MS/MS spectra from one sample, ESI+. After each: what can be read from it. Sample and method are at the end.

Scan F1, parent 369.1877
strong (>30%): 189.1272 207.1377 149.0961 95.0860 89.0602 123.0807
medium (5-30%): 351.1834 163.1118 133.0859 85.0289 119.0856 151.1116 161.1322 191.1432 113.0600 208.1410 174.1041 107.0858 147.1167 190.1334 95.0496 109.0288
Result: Low-mass fragments fit 163.1118 C11H15O+, 161.1322 C12H17+, 151.1116 C10H15O+, 147.1167 C11H15+, 119.0856 C9H11+, 113.0600 C6H9O2+, 109.0288 C6H5O2+, 107.0858 C8H11+, 95.0860 C7H11+, 95.0496 C6H7O+, 89.0602 C4H9O2+, 85.0289 C4H5O2+. Often a marker: 89.0602 (polyethylene glycol unit); isomers are possible. Formula candidates: C17H30NaO7+ (91% of fragment height). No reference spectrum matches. tR 2.0 min.

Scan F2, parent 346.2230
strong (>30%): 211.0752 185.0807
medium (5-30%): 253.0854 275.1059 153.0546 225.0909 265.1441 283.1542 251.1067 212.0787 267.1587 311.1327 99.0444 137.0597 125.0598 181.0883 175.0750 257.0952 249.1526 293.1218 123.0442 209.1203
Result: Tentative composition C17H32NO6+. The call may need more than this one scan. Some main peaks are unassigned, so the spectrum may be mixed. tR 2.0 min.

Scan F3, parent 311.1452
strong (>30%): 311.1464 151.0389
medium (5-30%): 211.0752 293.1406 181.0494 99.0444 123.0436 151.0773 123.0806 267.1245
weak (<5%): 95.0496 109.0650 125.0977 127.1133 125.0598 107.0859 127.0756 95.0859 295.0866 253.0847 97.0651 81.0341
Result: Low-mass fragments fit 127.0756 C7H11O2+, 125.0598 C7H9O2+, 109.0650 C7H9O+, 107.0859 C8H11+, 99.0444 C5H7O2+, 97.0651 C6H9O+, 95.0859 C7H11+, 95.0496 C6H7O+, 81.0341 C5H5O+. No formula scored well. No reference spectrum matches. tR 2.0 min.

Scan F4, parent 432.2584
strong (>30%): 303.0861 207.1377 [C13H19O2+] 151.0409
medium (5-30%): 123.0442 [C7H7O2+] 149.0961 95.0860 [C7H11+] 163.0388 [C9H7O3+] 123.0807 189.1274 [C13H17O+] 139.0389 [C7H7O3+] 181.0519 [C12H7NO+•] 86.0970 130.0499 161.1324 [C12H17+] 208.1414 113.0601 [C6H9O2+] 280.0862 135.1185 165.0568 167.0725 147.0459 127.0407
Result: Tentative composition C21H38NO8+. The call may need more than this one scan. Estimated probability 0.56. tR 2.0 min.

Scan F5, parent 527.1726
strong (>30%): 527.1732 [C22H32NaO13+ (precursor)]
medium (5-30%): 283.1510 [C13H24NaO5+] 465.1732 [C21H30NaO10+] 329.0836 [C12H18NaO9+] 220.0703 [C10H13NaO4+•] 140.0681
weak (<5%): 467.1520 [C20H28NaO11+] 383.1306 [C16H24NaO9+] 221.0813 [C12H13O4+] 185.0422 [C6H10NaO5+] 267.1607 466.1758 267.1207 [C12H20NaO5+] 211.0756 [C14H11O2+] 267.0885 284.1597 265.1445 [C15H21O4+] 425.1516 281.1408 283.1207 406.1833 269.1391 [C14H21O5+]
Result: Likely formula C22H32O13 ([M+Na]+, ion C22H32NaO13+). Estimated probability 0.78. tR 2.0 min.
Chance of each structure for C22H32O13 [M+Na]+: COc1cc(CC(O)CO)ccc1OC1OC(COC(=O)CC(C)(O)CC(=O)O)C(O)C(O)C1O (in silico) 0.10 | something else 0.90

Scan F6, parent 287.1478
strong (>30%): 167.0702 [C9H11O3+] 163.0752 213.1120 [C11H17O4+] 195.1014 [C11H15O3+] 107.0495 [C7H7O+]
medium (5-30%): 207.1379 [C13H19O2+] 135.0804 168.0735 149.0961 123.0442 [C7H7O2+] 211.0965 [C11H15O4+] 193.0859 [C11H13O3+] 164.0788 101.0600 [C5H9O2+] 214.1154 99.0445 [C5H7O2+] 225.1484 [C13H21O3+]
weak (<5%): 252.1592 135.0440 [C8H7O2+] 196.1049 139.0390 [C7H7O3+] 98.0604
Result: Likely formula C14H22O6 ([M+H]+, ion C14H23O6+). Estimated probability 0.88. tR 2.0 min.
Chance of each structure for C14H22O6 [M+H]+: COc1cc(CCCO)cc(OC)c1OC(CO)CO 0.14 | something else 0.86

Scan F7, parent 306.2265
strong (>30%): 207.1378 [C13H19O2+] 225.1484 [C13H21O3+] 243.1587 [C13H23O4+] 149.0960 101.0600 [C5H9O2+] 99.0444 [C5H7O2+]
medium (5-30%): 153.0911 95.0495 [C6H7O+] 143.1066 [C8H15O2+] 208.1413 123.0805 109.0651 [C7H9O+] 125.0960 127.0390 [C6H7O3+] 181.0497 167.1069 [C10H15O2+] 244.1633 289.1465 103.0393 [C4H7O3+] 107.0858 [C8H11+] 85.0290 [C4H5O2+] 226.1518
Result: Likely formula C15H28O5 ([M+NH4]+, ion C15H32NO5+). A better scan would help confirm this. Estimated probability 0.72. tR 2.1 min.

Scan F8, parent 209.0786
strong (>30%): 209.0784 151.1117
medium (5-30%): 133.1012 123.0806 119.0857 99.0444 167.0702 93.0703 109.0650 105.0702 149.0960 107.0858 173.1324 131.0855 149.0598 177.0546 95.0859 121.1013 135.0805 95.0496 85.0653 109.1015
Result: Low-mass fragments fit 109.1015 C8H13+, 109.0650 C7H9O+, 107.0858 C8H11+, 99.0444 C5H7O2+, 95.0859 C7H11+, 95.0496 C6H7O+, 93.0703 C7H9+, 85.0653 C5H9O+. No formula scored well. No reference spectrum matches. tR 2.1 min.

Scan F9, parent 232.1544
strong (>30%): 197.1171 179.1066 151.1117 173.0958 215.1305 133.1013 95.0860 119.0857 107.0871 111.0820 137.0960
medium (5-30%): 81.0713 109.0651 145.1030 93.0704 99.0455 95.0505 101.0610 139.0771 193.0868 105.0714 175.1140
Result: Likely formula C11H18O4 ([M+NH4]+, ion C11H22NO4+). tR 2.1 min.

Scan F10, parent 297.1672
strong (>30%): 297.1666 [C14H26NaO5+ (precursor)]
medium (5-30%): 181.0494
weak (<5%): 99.0444 [C5H7O2+] 95.0496 [C6H7O+] 109.0651 [C7H9O+] 281.1371 [C13H22NaO5+] 123.0806 97.0652 [C6H9O+] 279.1619 153.0908 181.0878 165.0906 111.0807 [C7H11O+] 279.1253 149.0961 151.0753 [C9H11O2+] 263.1267 95.0860 [C7H11+] 93.0704 [C7H9+] 135.0803 125.0598 [C7H9O2+] 139.0752 [C8H11O2+]
Result: Tentative composition C14H26NaO5+. Estimated probability 0.68. tR 2.1 min.

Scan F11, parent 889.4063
strong (>30%): 265.1432 [C15H21O4+]
medium (5-30%): 247.1326 [C15H19O3+] 266.1465 193.0858 [C11H13O3+] 111.0443 [C6H7O2+] 217.1221 [C14H17O2+]
weak (<5%): 265.1161 199.1113 [C14H15O+] 175.0752 187.1117 248.1360 229.1219 211.1114
Result: [2M+H]+ of C21H32O10; a weak lead is dihydrophaseic acid 4-O-glucoside, CC(C=CC1(O)C2(C)COC1(C)CC(OC1OC(CO)C(O)C(O)C1O)C2)=CC(=O)O or something close to it. This ion alone may not settle the call. Estimated probability 0.58. tR 2.2 min.

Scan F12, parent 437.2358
strong (>30%): 437.2354 [C18H38NaO10+ (precursor)]
weak (<5%): 139.0390 [C7H7O3+] 137.0597 [C8H9O2+] 181.0495 [C9H9O4+] 123.0441 [C7H7O2+] 305.1015 179.0729 167.0704 [C9H11O3+] 307.1199 177.0568 85.0297 421.1920 183.0676 151.0414 209.0822 99.0453
Result: [M+Na]+ of C18H38O10; best candidate, uncertain: Nonaethylene glycol, OCCOCCOCCOCCOCCOCCOCCOCCOCCO. This ion alone may not settle the call. Estimated probability 0.53. tR 2.2 min.

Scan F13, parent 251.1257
strong (>30%): 251.1253 [C12H20NaO4+ (precursor)]
medium (5-30%): 109.0651 [C7H9O+] 99.0445 [C5H7O2+]
weak (<5%): 175.1116 [C12H15O+] 123.0806 95.0496 [C6H7O+] 193.0847 85.0653 [C5H9O+] 233.1165 145.1012 [C11H13+] 159.0825 227.0753 125.0598 [C7H9O2+] 235.0958 107.0858 [C8H11+] 93.0703 [C7H9+] 149.0960 135.0821 235.1362 95.0860 [C7H11+] 191.1066 [C12H15O2+] 105.0714
Result: Tentative composition C12H20NaO4+. A better scan would help confirm this. Estimated probability 0.77. tR 2.2 min.

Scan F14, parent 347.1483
strong (>30%): 211.0752 [C14H11O2+]
medium (5-30%): 253.0857 [C16H13O3+] 212.0785 107.0495 [C7H7O+] 225.0907 [C15H13O2+] 275.1062 [C19H15O2+] 251.1064 [C17H15O2+] 311.1271 [C19H19O4+] 175.0752 [C11H11O2+] 257.0958 [C19H13O+] 293.1165 [C19H17O3+] 269.1170 [C17H17O3+] 149.0960
weak (<5%): 137.0598 [C8H9O2+] 181.0858 [C10H13O3+] 167.0703 254.0891 249.0905 209.1202 233.0962 276.1096 147.0440
Result: [M+H]+ of C19H22O6; a weak lead is Oc1ccc2cc1-c1cc(ccc1O)CC(O)C(O)CC(O)C(O)C2 or something close to it. Estimated probability 0.51. tR 2.2 min.
Chance of each structure for C19H22O6 [M+H]+: Oc1ccc2cc1-c1cc(ccc1O)CC(O)C(O)CC(O)C(O)C2 0.35 | Oc1ccc2cc1-c1cc(ccc1O)CC(O)C(O)C(O)CC(O)C2 0.10 | something else 0.55

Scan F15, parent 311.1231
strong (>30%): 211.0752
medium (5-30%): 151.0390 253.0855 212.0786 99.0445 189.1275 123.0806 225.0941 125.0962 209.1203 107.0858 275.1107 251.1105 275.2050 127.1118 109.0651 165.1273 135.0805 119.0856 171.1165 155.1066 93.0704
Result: Low-mass fragments fit 155.1066 C9H15O2+, 127.1118 C8H15O+, 119.0856 C9H11+, 109.0651 C7H9O+, 107.0858 C8H11+, 99.0445 C5H7O2+, 93.0704 C7H9+. Formula candidates: C14H19N2O6+ (58% of fragment height). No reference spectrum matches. tR 2.2 min.

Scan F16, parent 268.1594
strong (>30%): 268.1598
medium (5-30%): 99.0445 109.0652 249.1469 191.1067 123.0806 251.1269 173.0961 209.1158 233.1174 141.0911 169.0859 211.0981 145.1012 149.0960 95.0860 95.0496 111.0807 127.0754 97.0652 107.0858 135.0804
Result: Low-mass fragments fit 145.1012 C11H13+, 107.0858 C8H11+, 95.0860 C7H11+. No formula scored well. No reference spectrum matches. tR 2.2 min.

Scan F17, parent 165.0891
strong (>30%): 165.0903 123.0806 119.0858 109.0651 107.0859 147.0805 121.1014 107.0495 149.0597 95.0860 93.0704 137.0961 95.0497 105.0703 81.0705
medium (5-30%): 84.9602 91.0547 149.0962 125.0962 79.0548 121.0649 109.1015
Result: Low-mass fragments fit 137.0961 C9H13O+, 121.0649 C8H9O+, 109.1015 C8H13+, 109.0651 C7H9O+, 107.0495 C7H7O+, 95.0860 C7H11+, 95.0497 C6H7O+, 93.0704 C7H9+, 91.0547 C7H7+, 81.0705 C6H9+. Often a marker: 91.0547 (benzyl or tropylium); isomers are possible. No formula scored well. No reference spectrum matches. tR 2.2 min.

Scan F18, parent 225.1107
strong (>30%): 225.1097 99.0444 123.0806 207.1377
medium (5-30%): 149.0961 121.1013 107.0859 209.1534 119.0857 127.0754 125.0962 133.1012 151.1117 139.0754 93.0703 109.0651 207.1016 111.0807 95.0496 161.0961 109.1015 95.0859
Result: Neutral losses: H2O to 207.1016, CH2O2 + H2O to 161.0961, C2H2O3 to 151.1117. Low-mass fragments fit 151.1117 C10H15O+, 127.0754 C7H11O2+, 119.0857 C9H11+, 111.0807 C7H11O+, 109.1015 C8H13+, 109.0651 C7H9O+, 107.0859 C8H11+, 99.0444 C5H7O2+, 95.0859 C7H11+, 95.0496 C6H7O+, 93.0703 C7H9+. No formula scored well. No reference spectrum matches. tR 2.2 min.

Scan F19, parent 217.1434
strong (>30%): 217.1432 [C11H21O4+ (precursor)] 97.1016 [C7H13+] 125.0963 107.0859 [C8H11+]
medium (5-30%): 79.0548 [C6H7+] 83.0861 [C6H11+] 81.0705 [C6H9+] 189.0911 199.1120 183.1017 [C10H15O3+] 175.0756 143.1067 [C8H15O2+] 159.0804 83.0498 [C5H7O+] 131.0856 [C10H11+] 201.0910 119.0858 [C9H11+] 98.1048 161.0960 102.0553 174.0676 157.0648
Result: A weak lead: MG 8:0;O, C11H22O5, [M+H-H2O]+. Estimated probability 0.68. tR 2.2 min.

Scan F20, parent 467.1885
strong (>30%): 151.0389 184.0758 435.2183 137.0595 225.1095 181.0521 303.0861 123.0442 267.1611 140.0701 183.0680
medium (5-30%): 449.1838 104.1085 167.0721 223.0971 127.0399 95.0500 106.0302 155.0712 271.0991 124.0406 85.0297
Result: Low-mass fragments fit 123.0442 C7H7O2+. No formula scored well. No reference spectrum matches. tR 2.2 min.

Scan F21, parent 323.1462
strong (>30%): 323.1462 [C15H24NaO6+ (precursor)]
medium (5-30%): 307.1517 305.1401 99.0444 [C5H7O2+]
weak (<5%): 181.0494 [C9H9O4+] 109.0651 [C7H9O+] 149.0962 121.1013 95.0496 [C6H7O+] 251.1254 [C12H20NaO4+] 167.1090 123.0806 167.0706 [C9H11O3+] 107.0857 [C8H11+] 135.0804 85.0289 [C4H5O2+] 125.0977 127.0770 111.0807 [C7H11O+] 179.0708 [C10H11O3+] 165.0931 265.1092
Result: Ion formula C15H24NaO6+; adduct and structure open. A better scan would help confirm this. Estimated probability 0.91. tR 2.2 min.

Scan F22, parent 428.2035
strong (>30%): 184.0733 [C5H15NO4P+] 104.1073 [C5H14NO+]
medium (5-30%): 428.2014 [C17H35NO9P+ (precursor)] 86.0969 [C5H12N+] 185.0769 124.9999 [C2H6O4P+]
weak (<5%): 410.1927 [C17H33NO8P+] 105.1107
Result: Probably LPC 9:1;O2, C17H34NO9P, as [M+H]+. Estimated probability 0.77. tR 2.2 min.

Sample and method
Listed for the study as a whole: Homo sapiens, environmental samples
Instrument: Orbitrap (Q-Exactive)
Study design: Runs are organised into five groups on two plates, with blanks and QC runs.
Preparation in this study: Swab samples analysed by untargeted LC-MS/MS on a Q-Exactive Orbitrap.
Material: swab
